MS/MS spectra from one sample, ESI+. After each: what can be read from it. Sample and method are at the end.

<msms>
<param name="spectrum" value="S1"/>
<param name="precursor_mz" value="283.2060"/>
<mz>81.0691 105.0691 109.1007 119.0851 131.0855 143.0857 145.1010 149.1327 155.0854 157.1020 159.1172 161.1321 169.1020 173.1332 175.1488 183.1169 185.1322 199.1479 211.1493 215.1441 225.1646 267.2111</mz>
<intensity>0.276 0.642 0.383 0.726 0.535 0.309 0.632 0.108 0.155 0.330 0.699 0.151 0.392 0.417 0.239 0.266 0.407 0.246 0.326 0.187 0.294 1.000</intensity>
<label>"C6H9+" "C8H9+ loss of C12H18O" "C8H13+ loss of C12H14O" "C9H11+ loss of C11H16O" "" "C11H11+ loss of C9H16O" "" "C11H17+ loss of C9H10O" "C12H11+ loss of C8H16O" "" "" "C12H17+ loss of C8H10O" "" "" "" "" "" "C15H19+ loss of C5H8O" "" "" "" ""</label>
</msms>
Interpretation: The ion is C20H27O+. (p = 1.00). Retention time: 24.6 min.

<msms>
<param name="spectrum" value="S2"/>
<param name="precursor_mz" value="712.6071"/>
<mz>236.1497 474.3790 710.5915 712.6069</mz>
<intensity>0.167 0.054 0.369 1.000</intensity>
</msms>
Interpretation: Best ion formula, uncertain: C42H82NO7+. Retention time: 22.6 min.

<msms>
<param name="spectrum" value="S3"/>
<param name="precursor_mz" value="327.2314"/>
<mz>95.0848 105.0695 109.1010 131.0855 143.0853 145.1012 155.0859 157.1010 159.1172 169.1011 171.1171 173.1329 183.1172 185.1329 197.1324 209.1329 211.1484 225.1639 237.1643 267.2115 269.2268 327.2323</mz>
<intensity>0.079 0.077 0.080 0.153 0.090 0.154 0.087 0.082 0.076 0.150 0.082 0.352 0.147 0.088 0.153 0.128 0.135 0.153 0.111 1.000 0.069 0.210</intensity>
<label>"C7H11+" "C8H9+" "C8H13+" "" "C11H11+ loss of C11H20O2" "" "C12H11+ loss of C10H20O2" "" "" "" "" "" "" "" "" "" "" "C17H21+ loss of C5H10O2" "" "" "C20H29+ loss of C2H2O2" "C22H31O2+ precursor"</label>
</msms>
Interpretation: The ion is C22H31O2+. (p = 1.00). Retention time: 24.9 min.

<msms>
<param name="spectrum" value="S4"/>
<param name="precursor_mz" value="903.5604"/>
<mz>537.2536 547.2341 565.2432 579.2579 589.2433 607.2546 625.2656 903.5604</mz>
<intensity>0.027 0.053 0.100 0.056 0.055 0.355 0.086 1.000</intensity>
<label>"" "" "C33H33N4O5+" "C34H35N4O5+" "C35H33N4O5+" "C35H35N4O6+" "C35H37N4O7+" "C55H75N4O7+ precursor"</label>
</msms>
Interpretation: Ion C55H75N4O7+, likely [M+H]+ of C55H74N4O7; structure open. (p = 0.77). Retention time: 23.9 min.
Candidates for C55H74N4O7 [M+H]+, with the chance of each: C=Cc1c(C)c2cc3nc(c4c5nc(cc6[nH]c(cc1[nH]2)c(C)c6CC)C(C)=C5C(=O)OC4(O)C(=O)OC)C(CCC(=O)OCC=C(C)CCCC(C)CCCC(C)CCCC(C)C)C3C 0.29; C=Cc1c(C)c2cc3nc(c4c5[nH]c(cc6nc(cc1[nH]2)C(CO)=C6CC)c(C)c5C(=O)C4(O)C(=O)OC)C(CCC(=O)OCC=C(C)CCCC(C)CCCC(C)CCCC(C)C)C3C (in silico) 0.09; something else 0.62

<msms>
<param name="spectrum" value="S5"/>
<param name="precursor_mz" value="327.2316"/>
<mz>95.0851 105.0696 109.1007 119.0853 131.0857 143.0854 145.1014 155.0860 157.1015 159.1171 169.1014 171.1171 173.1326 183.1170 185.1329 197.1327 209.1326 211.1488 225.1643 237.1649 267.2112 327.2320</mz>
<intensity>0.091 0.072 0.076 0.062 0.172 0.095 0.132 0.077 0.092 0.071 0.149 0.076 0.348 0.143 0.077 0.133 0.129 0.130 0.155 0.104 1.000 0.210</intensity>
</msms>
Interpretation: The ion is C22H31O2+. Retention time: 24.2 min.

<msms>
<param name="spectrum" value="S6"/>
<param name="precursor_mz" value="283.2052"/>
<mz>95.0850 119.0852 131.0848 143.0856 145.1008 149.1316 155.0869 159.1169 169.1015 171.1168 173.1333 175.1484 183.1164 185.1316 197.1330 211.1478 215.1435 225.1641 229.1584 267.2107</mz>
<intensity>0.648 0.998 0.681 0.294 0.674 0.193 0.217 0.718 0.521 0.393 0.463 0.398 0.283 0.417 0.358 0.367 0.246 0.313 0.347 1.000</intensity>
<label>"C7H11+ loss of C13H16O" "C9H11+ loss of C11H16O" "" "C11H11+ loss of C9H16O" "" "C11H17+ loss of C9H10O" "" "" "" "" "" "C13H19+ loss of C7H8O" "" "" "" "" "" "C17H21+ loss of C3H6O" "C16H21O+ loss of C4H6" ""</label>
</msms>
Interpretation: The ion is C20H27O+. (p = 1.00). Retention time: 24.9 min.

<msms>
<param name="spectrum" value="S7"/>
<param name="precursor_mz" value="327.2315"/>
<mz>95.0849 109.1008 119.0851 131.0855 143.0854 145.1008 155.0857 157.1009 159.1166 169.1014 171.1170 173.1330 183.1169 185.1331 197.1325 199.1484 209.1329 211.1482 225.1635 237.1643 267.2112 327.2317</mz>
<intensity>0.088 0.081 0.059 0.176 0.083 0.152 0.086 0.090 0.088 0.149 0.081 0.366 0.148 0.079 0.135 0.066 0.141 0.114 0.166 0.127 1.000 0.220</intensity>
<label>"C7H11+" "C8H13+" "C9H11+" "" "C11H11+ loss of C11H20O2" "" "C12H11+ loss of C10H20O2" "" "" "" "" "" "" "" "" "C15H19+ loss of C7H12O2" "" "" "C17H21+ loss of C5H10O2" "" "" "C22H31O2+ precursor"</label>
</msms>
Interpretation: The ion is C22H31O2+. (p = 1.00). Retention time: 23.9 min.

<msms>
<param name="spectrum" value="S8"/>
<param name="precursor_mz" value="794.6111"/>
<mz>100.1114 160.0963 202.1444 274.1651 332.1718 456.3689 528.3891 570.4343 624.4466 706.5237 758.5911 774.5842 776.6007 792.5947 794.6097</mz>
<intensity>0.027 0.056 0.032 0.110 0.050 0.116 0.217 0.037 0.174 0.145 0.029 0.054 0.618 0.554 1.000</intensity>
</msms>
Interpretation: Neutral losses: H2O to 776.6007. By mass alone: 160.0963 C7H14NO3+. No formula scored well. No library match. Retention time: 20.2 min.

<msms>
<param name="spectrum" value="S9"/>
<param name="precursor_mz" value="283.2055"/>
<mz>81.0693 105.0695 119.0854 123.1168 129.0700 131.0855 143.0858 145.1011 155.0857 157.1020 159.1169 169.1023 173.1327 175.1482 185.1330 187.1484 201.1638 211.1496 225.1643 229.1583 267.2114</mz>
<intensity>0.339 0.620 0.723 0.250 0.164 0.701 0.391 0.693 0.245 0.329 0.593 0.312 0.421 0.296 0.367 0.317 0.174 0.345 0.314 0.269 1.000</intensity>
<label>"C6H9+" "C8H9+ loss of C12H18O" "C9H11+ loss of C11H16O" "C9H15+ loss of C11H12O" "C10H9+ loss of C10H18O" "" "C11H11+ loss of C9H16O" "" "C12H11+ loss of C8H16O" "" "" "" "" "C13H19+ loss of C7H8O" "" "C14H19+ loss of C6H8O" "C15H21+ loss of C5H6O" "" "" "C16H21O+ loss of C4H6" ""</label>
</msms>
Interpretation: The ion is C20H27O+. (p = 1.00). Retention time: 24.4 min.

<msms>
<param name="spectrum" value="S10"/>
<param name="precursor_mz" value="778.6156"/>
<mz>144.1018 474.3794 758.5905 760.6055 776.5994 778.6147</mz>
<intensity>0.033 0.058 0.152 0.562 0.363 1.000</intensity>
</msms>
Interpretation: Neutral losses: H2O to 760.6055. By mass alone: 144.1018 C7H14NO2+. No formula scored well. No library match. Retention time: 20.2 min.

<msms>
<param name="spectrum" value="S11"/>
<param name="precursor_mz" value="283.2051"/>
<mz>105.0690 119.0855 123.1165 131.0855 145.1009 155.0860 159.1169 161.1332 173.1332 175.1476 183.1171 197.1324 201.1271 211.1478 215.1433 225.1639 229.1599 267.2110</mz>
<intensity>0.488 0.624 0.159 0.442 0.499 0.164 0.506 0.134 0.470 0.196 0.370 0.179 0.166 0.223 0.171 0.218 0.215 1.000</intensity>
<label>"C8H9+ loss of C12H18O" "C9H11+ loss of C11H16O" "C9H15+ loss of C11H12O" "" "" "C12H11+ loss of C8H16O" "" "" "" "C13H19+ loss of C7H8O" "" "" "C14H17O+ loss of C6H10" "" "C15H19O+ loss of C5H8" "C17H21+ loss of C3H6O" "" ""</label>
</msms>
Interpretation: The ion is C20H27O+. (p = 1.00). Retention time: 24.2 min.

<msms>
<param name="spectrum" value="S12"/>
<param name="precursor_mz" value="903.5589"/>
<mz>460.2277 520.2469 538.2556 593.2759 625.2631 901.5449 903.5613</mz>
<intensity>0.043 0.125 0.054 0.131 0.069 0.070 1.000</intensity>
<label>"C32H30NO2+" "C34H34NO4+" "" "" "C35H37N4O7+" "" "C55H75N4O7+ precursor"</label>
</msms>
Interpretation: Best ion formula, uncertain: C55H75N4O7+. This scan alone may not settle the call. (p = 0.63). Retention time: 22.7 min.
Candidates for C55H74N4O7 [M+H]+, with the chance of each: C=Cc1c(C)c2cc3nc(c4c5nc(cc6[nH]c(cc1[nH]2)c(C)c6CC)C(C)=C5C(=O)OC4(O)C(=O)OC)C(CCC(=O)OCC=C(C)CCCC(C)CCCC(C)CCCC(C)C)C3C 0.33; something else 0.67

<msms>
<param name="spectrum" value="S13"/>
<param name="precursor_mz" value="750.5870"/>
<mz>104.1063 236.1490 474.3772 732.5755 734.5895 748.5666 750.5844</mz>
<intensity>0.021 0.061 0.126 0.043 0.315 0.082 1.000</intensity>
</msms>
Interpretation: Best ion formula, uncertain: C44H80NO8+. Retention time: 20.2 min.

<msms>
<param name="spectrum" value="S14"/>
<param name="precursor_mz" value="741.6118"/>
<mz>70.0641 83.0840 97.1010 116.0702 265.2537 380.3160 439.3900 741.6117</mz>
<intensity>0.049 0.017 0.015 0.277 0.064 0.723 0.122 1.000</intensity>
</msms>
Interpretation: By mass alone: 116.0702 C5H10NO2+. Tentative formulas, best first: C46H81N2O5+ (75% of fragment height). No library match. Retention time: 20.5 min.

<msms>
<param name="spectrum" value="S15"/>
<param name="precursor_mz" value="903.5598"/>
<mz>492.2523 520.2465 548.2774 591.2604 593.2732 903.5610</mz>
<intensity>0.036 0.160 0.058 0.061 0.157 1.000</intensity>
<label>"C33H34NO3+" "C34H34NO4+" "C36H38NO4+" "" "C35H37N4O5+" "C55H75N4O7+ precursor"</label>
</msms>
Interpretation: Best ion formula, uncertain: C55H75N4O7+. This scan alone may not settle the call. (p = 0.60). Retention time: 22.8 min.
Candidates for C55H74N4O7 [M+H]+, with the chance of each: C=Cc1c(C)c2cc3nc(c4c5nc(cc6[nH]c(cc1[nH]2)c(C)c6CC)C(C)=C5C(=O)OC4(O)C(=O)OC)C(CCC(=O)OCC=C(C)CCCC(C)CCCC(C)CCCC(C)C)C3C 0.33; something else 0.67

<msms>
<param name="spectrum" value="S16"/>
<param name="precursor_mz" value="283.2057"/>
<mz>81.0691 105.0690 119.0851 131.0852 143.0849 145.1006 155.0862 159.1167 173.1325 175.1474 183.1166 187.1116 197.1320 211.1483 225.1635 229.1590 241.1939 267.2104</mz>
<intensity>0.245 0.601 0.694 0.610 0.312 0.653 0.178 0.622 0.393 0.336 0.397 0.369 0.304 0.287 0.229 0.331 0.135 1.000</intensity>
<label>"C6H9+" "C8H9+ loss of C12H18O" "C9H11+ loss of C11H16O" "" "C11H11+ loss of C9H16O" "" "" "" "" "C13H19+ loss of C7H8O" "" "C13H15O+ loss of C7H12" "" "" "C17H21+ loss of C3H6O" "C16H21O+ loss of C4H6" "C18H25+ loss of C2H2O" ""</label>
</msms>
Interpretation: The ion is C20H27O+. (p = 1.00). Retention time: 24.7 min.

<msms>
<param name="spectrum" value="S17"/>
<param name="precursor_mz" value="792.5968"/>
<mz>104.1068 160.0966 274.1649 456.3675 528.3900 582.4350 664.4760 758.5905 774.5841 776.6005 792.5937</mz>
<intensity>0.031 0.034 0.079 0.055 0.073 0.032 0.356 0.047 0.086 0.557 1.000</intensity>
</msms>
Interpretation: Neutral losses: H2O to 774.5841. By mass alone: 160.0966 C7H14NO3+, 104.1068 C5H14NO+. No formula scored well. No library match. Retention time: 20.1 min.

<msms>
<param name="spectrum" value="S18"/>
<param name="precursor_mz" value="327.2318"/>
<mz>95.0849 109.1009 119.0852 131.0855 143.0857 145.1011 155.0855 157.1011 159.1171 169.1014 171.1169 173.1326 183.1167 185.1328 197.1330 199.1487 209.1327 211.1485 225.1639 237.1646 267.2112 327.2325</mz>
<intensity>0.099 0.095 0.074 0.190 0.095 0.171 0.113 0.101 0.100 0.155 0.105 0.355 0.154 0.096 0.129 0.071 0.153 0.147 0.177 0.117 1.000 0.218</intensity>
<label>"C7H11+" "C8H13+" "C9H11+" "" "C11H11+ loss of C11H20O2" "" "C12H11+ loss of C10H20O2" "" "" "" "" "" "" "" "" "" "C16H17+ loss of C6H14O2" "" "C17H21+ loss of C5H10O2" "" "" "C22H31O2+ precursor"</label>
</msms>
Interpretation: The ion is C22H31O2+. (p = 1.00). Retention time: 25.2 min.

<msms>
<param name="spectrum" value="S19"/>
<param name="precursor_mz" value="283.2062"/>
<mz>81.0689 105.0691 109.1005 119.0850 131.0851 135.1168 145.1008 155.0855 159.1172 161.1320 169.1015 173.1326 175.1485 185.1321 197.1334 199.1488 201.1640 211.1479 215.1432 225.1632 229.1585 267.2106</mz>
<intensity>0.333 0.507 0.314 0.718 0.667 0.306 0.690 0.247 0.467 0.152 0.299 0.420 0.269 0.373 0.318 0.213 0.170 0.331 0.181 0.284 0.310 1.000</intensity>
<label>"C6H9+" "C8H9+ loss of C12H18O" "C8H13+ loss of C12H14O" "C9H11+ loss of C11H16O" "" "" "" "C12H11+ loss of C8H16O" "" "C12H17+ loss of C8H10O" "" "" "C13H19+ loss of C7H8O" "" "" "" "C15H21+ loss of C5H6O" "" "C15H19O+ loss of C5H8" "C17H21+ loss of C3H6O" "C16H21O+ loss of C4H6" ""</label>
</msms>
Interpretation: The ion is C20H27O+. (p = 1.00). Retention time: 24.7 min.

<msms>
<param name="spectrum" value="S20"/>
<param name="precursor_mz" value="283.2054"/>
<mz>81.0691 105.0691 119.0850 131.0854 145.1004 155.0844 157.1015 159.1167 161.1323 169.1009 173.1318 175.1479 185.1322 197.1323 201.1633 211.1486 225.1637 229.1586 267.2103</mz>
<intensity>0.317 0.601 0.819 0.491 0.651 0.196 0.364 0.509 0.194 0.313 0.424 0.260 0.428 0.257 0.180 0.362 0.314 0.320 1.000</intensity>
<label>"C6H9+" "C8H9+ loss of C12H18O" "C9H11+ loss of C11H16O" "" "" "C12H11+ loss of C8H16O" "" "" "C12H17+ loss of C8H10O" "" "" "C13H19+ loss of C7H8O" "" "" "C15H21+ loss of C5H6O" "" "C17H21+ loss of C3H6O" "C16H21O+ loss of C4H6" ""</label>
</msms>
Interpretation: The ion is C20H27O+. (p = 1.00). Retention time: 24.4 min.

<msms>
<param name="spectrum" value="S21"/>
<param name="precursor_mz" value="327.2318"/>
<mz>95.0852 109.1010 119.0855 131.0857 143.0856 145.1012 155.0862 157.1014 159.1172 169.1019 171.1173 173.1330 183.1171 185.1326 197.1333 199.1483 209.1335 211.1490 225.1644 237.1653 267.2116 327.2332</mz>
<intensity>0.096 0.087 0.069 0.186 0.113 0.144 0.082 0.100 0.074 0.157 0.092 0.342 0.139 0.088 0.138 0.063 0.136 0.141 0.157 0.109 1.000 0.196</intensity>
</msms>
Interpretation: By mass alone: 143.0856 C11H11+, 119.0855 C9H11+, 109.1010 C8H13+, 95.0852 C7H11+. No formula scored well. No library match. Retention time: 25.2 min.

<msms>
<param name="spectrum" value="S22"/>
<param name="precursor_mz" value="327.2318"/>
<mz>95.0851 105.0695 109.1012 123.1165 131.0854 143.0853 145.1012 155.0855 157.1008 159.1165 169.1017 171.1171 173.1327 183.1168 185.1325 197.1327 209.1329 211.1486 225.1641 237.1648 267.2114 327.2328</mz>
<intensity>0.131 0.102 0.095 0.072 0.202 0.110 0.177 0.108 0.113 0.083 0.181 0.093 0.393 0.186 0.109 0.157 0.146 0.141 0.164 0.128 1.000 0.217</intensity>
<label>"C7H11+" "C8H9+" "C8H13+" "C9H15+" "" "C11H11+ loss of C11H20O2" "" "C12H11+ loss of C10H20O2" "" "" "" "" "" "" "" "" "" "" "C17H21+ loss of C5H10O2" "" "" "C22H31O2+ precursor"</label>
</msms>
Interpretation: The ion is C22H31O2+. (p = 1.00). Retention time: 25.4 min.

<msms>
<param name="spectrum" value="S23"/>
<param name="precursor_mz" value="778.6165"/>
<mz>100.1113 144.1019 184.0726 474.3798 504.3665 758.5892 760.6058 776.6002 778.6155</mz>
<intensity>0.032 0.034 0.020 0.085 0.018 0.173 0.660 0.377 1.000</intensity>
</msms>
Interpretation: Neutral losses: H2O to 760.6058. By mass alone: 144.1019 C7H14NO2+. No formula scored well. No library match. Retention time: 20.2 min.

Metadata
Source: Dictyota pulchella
Mass spectrometer: impact II
Preparation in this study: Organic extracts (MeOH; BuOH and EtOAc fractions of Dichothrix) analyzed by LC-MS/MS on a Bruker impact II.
Data set: Sea Urchin Feeding studies
MassIVE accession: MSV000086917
